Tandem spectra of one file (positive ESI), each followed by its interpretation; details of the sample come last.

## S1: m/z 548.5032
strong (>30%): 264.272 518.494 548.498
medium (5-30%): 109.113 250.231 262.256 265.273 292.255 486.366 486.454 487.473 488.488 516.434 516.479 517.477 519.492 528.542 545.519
Neutral losses: CH2O to 518.494, CH4O to 516.479. No formula scored well. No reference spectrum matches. RT = 666 s

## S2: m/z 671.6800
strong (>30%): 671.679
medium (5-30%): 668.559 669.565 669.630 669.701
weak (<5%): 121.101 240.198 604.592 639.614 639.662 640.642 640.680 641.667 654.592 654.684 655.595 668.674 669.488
Neutral losses: CH5N to 640.642. By mass alone: 121.101 C9H13+. No formula scored well. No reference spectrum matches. RT = 668 s

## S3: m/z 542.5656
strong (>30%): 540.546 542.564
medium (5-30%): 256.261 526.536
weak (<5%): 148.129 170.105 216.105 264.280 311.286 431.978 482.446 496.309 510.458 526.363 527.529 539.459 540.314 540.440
Tentative composition C38H72N+. RT = 679 s

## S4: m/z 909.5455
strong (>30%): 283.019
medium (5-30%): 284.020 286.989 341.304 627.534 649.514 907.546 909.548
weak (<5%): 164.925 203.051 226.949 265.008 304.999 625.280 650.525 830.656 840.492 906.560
Ion C47H83NaO13P+, likely [M+Na]+ of C47H83O13P; structure open. Likely class: Glycerophospholipids. Confidence 0.80. RT = 731 s.
Annotated peaks: m/z 909.548 C47H83NaO13P+ (precursor); m/z 341.304 C21H41O3+; m/z 283.019 C6H13NaO9P+

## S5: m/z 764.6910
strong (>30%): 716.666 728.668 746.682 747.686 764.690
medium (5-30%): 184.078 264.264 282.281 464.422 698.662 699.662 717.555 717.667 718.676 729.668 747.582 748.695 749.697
Likely the lipid Cer 51:7;O2 (C51H89NO3, [M+H]+). Confidence 0.74. RT = 658 s.
Annotated peaks: m/z 764.690 C51H90NO3+ (precursor); m/z 747.686 C51H89NO2+•; m/z 746.682 C51H88NO2+ (H2O lost); m/z 728.668 C51H86NO+ (2 H2O lost); m/z 716.666 C50H86NO+ (CH4O2 lost); m/z 699.662 C47H87O3+ (C4H3N lost); m/z 698.662 C50H84N+ (CH6O3 lost); m/z 282.281 C18H36NO+

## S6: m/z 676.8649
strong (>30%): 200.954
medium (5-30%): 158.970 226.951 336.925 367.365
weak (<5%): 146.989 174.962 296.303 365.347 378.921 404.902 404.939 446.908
Reads as inorganic or metal-containing ion. Confidence 0.80. RT = 738 s

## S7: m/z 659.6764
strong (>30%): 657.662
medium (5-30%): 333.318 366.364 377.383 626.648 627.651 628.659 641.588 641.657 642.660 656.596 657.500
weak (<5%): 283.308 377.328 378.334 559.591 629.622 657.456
Neutral losses: CH4O to 627.651. Ranked ion formulas (unconfirmed): C44H87N2O+ (score 0.13, explains 41%). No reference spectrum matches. RT = 660 s

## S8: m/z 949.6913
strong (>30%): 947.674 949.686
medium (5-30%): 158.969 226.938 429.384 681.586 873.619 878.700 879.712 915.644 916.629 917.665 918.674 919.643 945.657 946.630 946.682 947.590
Neutral losses: CH4O to 917.665. No formula scored well. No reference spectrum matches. RT = 681 s

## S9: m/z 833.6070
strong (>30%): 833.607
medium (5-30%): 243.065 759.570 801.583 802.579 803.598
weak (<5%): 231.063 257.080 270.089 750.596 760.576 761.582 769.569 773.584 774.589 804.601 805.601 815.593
Neutral losses: CH2O to 803.598, CH4O to 801.583. No formula scored well. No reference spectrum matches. RT = 670 s

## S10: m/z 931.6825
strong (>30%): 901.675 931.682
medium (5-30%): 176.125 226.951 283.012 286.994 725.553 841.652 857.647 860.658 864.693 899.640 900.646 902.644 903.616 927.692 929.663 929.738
Neutral losses: CH2O to 901.675, CH5N to 900.646. No formula scored well. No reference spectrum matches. RT = 713 s

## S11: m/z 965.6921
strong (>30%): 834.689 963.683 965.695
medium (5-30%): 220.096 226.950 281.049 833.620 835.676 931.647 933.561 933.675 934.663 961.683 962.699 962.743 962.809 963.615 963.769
Neutral losses: CH4O to 933.675. No formula scored well. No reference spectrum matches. RT = 669 s

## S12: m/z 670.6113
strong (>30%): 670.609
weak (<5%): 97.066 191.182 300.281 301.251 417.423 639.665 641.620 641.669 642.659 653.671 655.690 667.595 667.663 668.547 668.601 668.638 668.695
Tentative composition C44H80NO3+. A better scan would help confirm this. RT = 685 s

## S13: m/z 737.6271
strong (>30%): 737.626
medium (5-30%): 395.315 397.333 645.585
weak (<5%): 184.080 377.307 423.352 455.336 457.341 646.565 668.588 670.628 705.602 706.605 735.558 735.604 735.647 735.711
Neutral losses: CH4O to 705.602, C3H9NO2 to 646.565. No formula scored well. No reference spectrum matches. RT = 656 s

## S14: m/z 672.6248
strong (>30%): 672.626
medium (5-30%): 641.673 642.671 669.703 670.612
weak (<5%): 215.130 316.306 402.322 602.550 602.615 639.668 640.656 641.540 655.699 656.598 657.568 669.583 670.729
Reads as inorganic or metal-containing ion. A better scan would help confirm this. Confidence 0.74. RT = 718 s

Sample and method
Source given for the study: animalia
Instrument: maXis
Preparation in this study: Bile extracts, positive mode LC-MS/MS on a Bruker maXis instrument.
Method: positive mode LC-MS/MS, maXis
Material: bile
Project: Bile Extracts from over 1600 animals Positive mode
